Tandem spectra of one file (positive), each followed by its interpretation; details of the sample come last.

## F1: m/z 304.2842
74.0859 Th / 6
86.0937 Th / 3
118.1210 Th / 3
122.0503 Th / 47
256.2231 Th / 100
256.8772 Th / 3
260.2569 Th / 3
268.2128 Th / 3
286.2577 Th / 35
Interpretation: Tentative composition C17H38NO3+. This scan alone may not settle the call. Much of the strong signal is not assigned to this ion. Observed at 349 s.

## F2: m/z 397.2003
95.0489 Th / 12 [C6H7O+]
101.0231 Th / 23 [C4H5O3+]
107.0854 Th / 19 [C8H11+]
111.0440 Th / 9 [C6H7O2+]
119.0855 Th / 93 [C9H11+]
129.0547 Th / 11 [C6H9O3+]
133.0648 Th / 46 [C9H9O+]
135.0804 Th / 100 [C9H11O+]
145.1012 Th / 9 [C11H13+]
149.0961 Th / 12 [C10H13O+]
161.0961 Th / 8 [C11H13O+]
199.1117 Th / 9 [C14H15O+]
207.1016 Th / 70 [C12H15O3+]
263.1279 Th / 12 [C15H19O4+]
Interpretation: Tentative composition C24H29O5+. Confidence 0.58. Observed at 349 s.
Chance of each structure for C24H30O6 [M+H-H2O]+: Dimethyldibenzylidene sorbitol, Cc1ccc(C2OC3COC(c4ccc(C)c(C)c4)OC3C(C(O)CO)O2)cc1C (0.10); Cc1cc(C)cc(C2OC3COC(c4cc(C)cc(C)c4)OC3C(C(O)CO)O2)c1 (0.03); other (0.87)

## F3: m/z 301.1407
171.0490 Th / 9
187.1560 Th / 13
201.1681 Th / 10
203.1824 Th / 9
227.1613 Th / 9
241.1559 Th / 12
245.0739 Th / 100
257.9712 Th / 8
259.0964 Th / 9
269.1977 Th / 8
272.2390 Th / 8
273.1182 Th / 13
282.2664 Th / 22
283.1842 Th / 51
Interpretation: Tentative composition C16H22NaO4+. This scan alone may not settle the call. Observed at 350 s.

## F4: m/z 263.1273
95.0488 Th / 15 [C6H7O+]
95.0853 Th / 8 [C7H11+]
104.9920 Th / 21
107.0853 Th / 9 [C8H11+]
109.1011 Th / 8 [C8H13+]
111.0439 Th / 7 [C6H7O2+]
113.0595 Th / 9 [C6H9O2+]
119.0854 Th / 15 [C9H11+]
129.0546 Th / 17 [C6H9O3+]
133.0646 Th / 54 [C9H9O+]
135.0803 Th / 28 [C9H11O+]
149.1321 Th / 6 [C11H17+]
245.2264 Th / 29
263.1275 Th / 100 [C15H19O4+ precursor]
Interpretation: Tentative composition C15H19O4+. Confidence 0.90. Observed at 355 s.

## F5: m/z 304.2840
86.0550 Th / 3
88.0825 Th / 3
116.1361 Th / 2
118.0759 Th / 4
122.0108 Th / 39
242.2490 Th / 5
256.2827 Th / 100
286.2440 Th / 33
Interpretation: Tentative composition C17H38NO3+. This scan alone may not settle the call. Observed at 359 s.

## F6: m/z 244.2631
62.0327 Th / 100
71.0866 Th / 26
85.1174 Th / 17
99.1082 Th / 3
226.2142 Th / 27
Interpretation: Tentative composition C15H34NO+. Much of the strong signal is not assigned to this ion. Observed at 362 s.

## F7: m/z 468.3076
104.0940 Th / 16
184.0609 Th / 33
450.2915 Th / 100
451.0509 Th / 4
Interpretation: The ion is C22H47NO7P+. This scan alone may not settle the call. Observed at 365 s.

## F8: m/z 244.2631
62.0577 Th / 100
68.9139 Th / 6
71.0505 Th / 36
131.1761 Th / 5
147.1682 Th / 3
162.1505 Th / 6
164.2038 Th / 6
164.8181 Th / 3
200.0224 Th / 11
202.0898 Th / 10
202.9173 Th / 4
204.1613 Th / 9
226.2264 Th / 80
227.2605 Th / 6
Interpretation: Tentative composition C15H34NO+. This scan alone may not settle the call. Much of the strong signal is not assigned to this ion. Observed at 375 s.

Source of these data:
Organism: Homo sapiens
Preparation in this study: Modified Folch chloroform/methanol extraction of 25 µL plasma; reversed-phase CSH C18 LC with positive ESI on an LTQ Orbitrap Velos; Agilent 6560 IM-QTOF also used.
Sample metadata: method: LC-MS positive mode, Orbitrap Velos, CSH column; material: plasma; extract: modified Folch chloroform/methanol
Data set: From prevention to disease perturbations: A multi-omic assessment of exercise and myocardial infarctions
